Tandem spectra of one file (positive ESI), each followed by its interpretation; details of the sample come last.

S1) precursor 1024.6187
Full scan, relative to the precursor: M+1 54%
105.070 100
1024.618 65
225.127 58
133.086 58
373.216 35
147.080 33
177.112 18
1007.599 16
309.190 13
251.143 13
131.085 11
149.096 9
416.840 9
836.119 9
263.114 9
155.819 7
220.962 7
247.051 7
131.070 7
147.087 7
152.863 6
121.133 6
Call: Tentative composition C49H95KNO18+. This ion alone may not settle the call. Confidence 0.58. RT = 1.9 min CE 35.
Peak assignments: m/z 1024.618 precursor; m/z 373.216 C26H29O2+; m/z 309.190 C14H29O7+; m/z 251.143 C18H19O+; m/z 247.051 C15H12KO+; m/z 225.127 C16H17O+; m/z 177.112 C8H17O4+; m/z 149.096 C10H13O+; m/z 147.080 C10H11O+; m/z 133.086 C6H13O3+; m/z 131.085 C10H11+; m/z 131.070 C6H11O3+; m/z 105.070 C8H9+

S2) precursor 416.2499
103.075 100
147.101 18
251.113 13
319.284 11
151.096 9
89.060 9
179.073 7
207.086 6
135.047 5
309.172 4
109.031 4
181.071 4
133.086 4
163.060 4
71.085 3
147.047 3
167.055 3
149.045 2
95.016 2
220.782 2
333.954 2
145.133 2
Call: Tentative composition C17H38NO10+. This spectrum alone may not be enough to confirm it. Confidence 0.62. RT = 1.9 min CE 35.
Peak assignments: m/z 207.086 C8H15O6+; m/z 181.071 C6H13O6+; m/z 151.096 C6H15O4+; m/z 147.101 C7H15O3+; m/z 103.075 C5H11O2+; m/z 89.060 C4H9O2+

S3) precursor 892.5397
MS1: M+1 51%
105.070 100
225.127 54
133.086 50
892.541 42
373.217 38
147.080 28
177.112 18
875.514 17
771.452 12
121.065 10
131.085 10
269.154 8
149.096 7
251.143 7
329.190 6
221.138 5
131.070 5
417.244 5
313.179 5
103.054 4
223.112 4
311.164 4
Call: Tentative composition C48H78NO14+. Confidence 0.59. RT = 1.9 min CE 35.
Possible structures for C48H74O14 [M+NH4]+ (probability): 23% CC(c1ccccc1)c1ccc(OCCOCCOCCOCCOCCOCCOCCOCCOCCOCCOCCOCCOCCO)c(C(C)c2ccccc2)c1; 77% other
Peak assignments: m/z 892.541 precursor; m/z 875.514 C48H75O14+ (NH3 lost); m/z 771.452 C40H67O14+; m/z 373.217 C26H29O2+; m/z 329.190 C24H25O+; m/z 313.179 C20H25O3+; m/z 311.164 C20H23O3+; m/z 269.154 C18H21O2+; m/z 251.143 C18H19O+; m/z 225.127 C16H17O+; m/z 223.112 C16H15O+; m/z 149.096 C10H13O+; m/z 147.080 C10H11O+; m/z 131.085 C10H11+; m/z 131.070 C6H11O3+; m/z 121.065 C8H9O+; m/z 105.070 C8H9+; m/z 103.054 C8H7+

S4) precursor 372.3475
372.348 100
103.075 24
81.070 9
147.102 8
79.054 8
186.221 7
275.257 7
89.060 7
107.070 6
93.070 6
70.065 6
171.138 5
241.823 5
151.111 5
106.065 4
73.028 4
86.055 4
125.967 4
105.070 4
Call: Ranked ion formulas (unconfirmed): C22H46NO3+ (86% of fragment height). The first would be C22H45NO3 as [M+H]+. Under C22H46NO3+: main product ions: 275.257 C16H35O3+, 186.221 C12H28N+, 171.138 C10H19O2+, 151.111 C10H15O+, 147.102 C7H15O3+, 107.070 C4H11O3+, 106.065 C7H8N+, 105.070 C8H9+, 103.075 C5H11O2+, 93.070 C7H9+, 81.070 C6H9+, 79.054 C6H7+, 73.028 C3H5O2+, 70.065 C4H8N+. The spectrum may be mixed. RT = 1.9 min CE 35.

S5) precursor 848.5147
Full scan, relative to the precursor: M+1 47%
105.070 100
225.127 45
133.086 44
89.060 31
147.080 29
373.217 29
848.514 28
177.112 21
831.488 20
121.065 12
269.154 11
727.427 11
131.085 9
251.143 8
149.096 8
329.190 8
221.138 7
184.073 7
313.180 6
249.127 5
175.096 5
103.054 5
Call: Tentative composition C46H74NO13+. Confidence 0.56. RT = 1.9 min CE 35.
Peak assignments: m/z 848.514 precursor; m/z 831.488 C46H71O13+ (NH3 lost); m/z 329.190 C24H25O+; m/z 313.180 C20H25O3+; m/z 269.154 C18H21O2+; m/z 251.143 C18H19O+; m/z 249.127 C18H17O+; m/z 225.127 C16H17O+; m/z 175.096 C8H15O4+; m/z 149.096 C10H13O+; m/z 147.080 C10H11O+; m/z 131.085 C10H11+; m/z 121.065 C8H9O+; m/z 105.070 C8H9+; m/z 103.054 C8H7+

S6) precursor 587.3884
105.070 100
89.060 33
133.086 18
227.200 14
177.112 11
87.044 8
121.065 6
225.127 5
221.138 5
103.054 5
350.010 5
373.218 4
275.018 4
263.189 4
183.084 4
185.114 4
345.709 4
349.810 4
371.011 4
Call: Fragments with one fitting formula: 133.086 C6H13O3+, 121.065 C8H9O+, 105.070 C8H9+, 89.060 C4H9O2+, 87.044 C4H7O2+. Ranked ion formulas (unconfirmed): C30H55N2O9+ (76% of fragment height). RT = 1.9 min CE 35.

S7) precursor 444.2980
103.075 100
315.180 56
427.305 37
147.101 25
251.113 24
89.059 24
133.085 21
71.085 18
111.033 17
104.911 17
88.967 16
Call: Tentatively 2-[2-(2-tetradecoxyethoxy)ethoxy]ethyl hydrogen sulfate, CCCCCCCCCCCCCCOCCOCCOCCOS(=O)(=O)O or a related isomer (C20H42O7S, [M+NH4]+). Class: Organic sulfuric acids and derivatives. A better scan would help confirm this. Confidence 0.66. The spectrum may be mixed. RT = 1.9 min CE 35.
Possible structures for C20H42O7S [M+NH4]+ (probability): 66% 2-[2-(2-tetradecoxyethoxy)ethoxy]ethyl hydrogen sulfate, CCCCCCCCCCCCCCOCCOCCOCCOS(=O)(=O)O; 34% other
Peak assignments: m/z 147.101 C7H15O3+; m/z 133.085 C6H13O3+; m/z 103.075 C5H11O2+; m/z 89.059 C4H9O2+; m/z 71.085 C5H11+

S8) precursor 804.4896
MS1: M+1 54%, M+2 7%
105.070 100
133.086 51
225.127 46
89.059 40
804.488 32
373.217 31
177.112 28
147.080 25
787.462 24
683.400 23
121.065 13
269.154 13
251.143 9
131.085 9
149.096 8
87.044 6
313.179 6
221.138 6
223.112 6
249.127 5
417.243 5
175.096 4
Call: Ion C44H70NO12+, likely [M+NH4]+ of C44H66O12; structure open. Confidence 0.86. RT = 1.9 min CE 35.
Peak assignments: m/z 804.488 precursor; m/z 787.462 C44H67O12+ (NH3 lost); m/z 683.400 C36H59O12+; m/z 417.243 C28H33O3+; m/z 373.217 C26H29O2+; m/z 313.179 C20H25O3+; m/z 269.154 C18H21O2+; m/z 251.143 C18H19O+; m/z 249.127 C18H17O+; m/z 225.127 C16H17O+; m/z 223.112 C16H15O+; m/z 175.096 C8H15O4+; m/z 149.096 C10H13O+; m/z 147.080 C10H11O+; m/z 131.085 C10H11+; m/z 121.065 C8H9O+; m/z 105.070 C8H9+; m/z 87.044 C4H7O2+

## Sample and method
Organism or sample type: Homo sapiens
Instrument: Obitrap ID-X Tribrid
Sample: method: reversed-phase C18, positive ESI, lipidomics; material: tibial bone; decomposition stage: Fresh; clinical group: deceased body donor; time: 2-10 days (fresh, pre-placement)
Study: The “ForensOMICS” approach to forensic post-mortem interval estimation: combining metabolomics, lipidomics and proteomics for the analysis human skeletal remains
